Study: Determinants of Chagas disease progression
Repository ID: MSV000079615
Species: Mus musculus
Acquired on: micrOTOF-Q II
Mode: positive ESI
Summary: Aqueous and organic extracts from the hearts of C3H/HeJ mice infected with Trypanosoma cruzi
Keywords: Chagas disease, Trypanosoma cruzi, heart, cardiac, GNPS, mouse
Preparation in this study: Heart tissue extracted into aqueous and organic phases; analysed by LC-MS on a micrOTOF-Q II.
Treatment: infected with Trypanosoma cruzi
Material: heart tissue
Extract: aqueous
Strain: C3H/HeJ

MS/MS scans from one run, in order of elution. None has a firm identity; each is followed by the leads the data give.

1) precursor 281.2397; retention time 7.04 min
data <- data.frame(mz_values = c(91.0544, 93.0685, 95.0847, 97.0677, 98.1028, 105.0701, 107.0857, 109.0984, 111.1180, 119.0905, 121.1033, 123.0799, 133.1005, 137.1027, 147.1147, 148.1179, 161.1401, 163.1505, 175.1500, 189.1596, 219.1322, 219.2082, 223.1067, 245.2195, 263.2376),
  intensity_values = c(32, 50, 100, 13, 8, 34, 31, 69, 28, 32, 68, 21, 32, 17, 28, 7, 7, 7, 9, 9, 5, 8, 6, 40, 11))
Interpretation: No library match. No formula scored well. Neutral losses: 2 H2O to 245.2195.

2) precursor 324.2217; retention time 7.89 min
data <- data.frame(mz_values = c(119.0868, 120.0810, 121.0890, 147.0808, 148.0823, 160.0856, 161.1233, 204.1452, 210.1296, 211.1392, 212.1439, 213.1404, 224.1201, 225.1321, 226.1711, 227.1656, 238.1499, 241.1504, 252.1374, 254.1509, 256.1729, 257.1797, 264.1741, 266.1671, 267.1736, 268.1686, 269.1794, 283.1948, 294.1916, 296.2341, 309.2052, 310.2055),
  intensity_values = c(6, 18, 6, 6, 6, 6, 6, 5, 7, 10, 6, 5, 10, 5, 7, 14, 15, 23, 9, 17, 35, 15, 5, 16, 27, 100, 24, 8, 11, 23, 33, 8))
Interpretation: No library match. Candidate ion formulas, none certain: C18H30NO4+ 0.11.

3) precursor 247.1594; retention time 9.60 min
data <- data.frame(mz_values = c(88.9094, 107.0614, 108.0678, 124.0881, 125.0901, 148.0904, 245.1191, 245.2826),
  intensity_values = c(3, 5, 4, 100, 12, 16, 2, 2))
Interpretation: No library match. Candidate ion formulas, none certain: C13H19N4O+ 0.09.

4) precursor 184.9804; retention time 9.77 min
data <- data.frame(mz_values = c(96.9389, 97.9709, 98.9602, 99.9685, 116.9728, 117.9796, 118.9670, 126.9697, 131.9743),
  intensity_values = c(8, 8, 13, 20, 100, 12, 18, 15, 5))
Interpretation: Likely inorganic or metal-containing ion. A better scan would help confirm this.

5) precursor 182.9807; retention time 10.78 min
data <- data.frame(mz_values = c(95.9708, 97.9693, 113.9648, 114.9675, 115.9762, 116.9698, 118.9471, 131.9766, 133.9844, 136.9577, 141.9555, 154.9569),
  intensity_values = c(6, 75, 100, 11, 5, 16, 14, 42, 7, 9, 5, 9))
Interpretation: Likely inorganic or metal-containing ion.
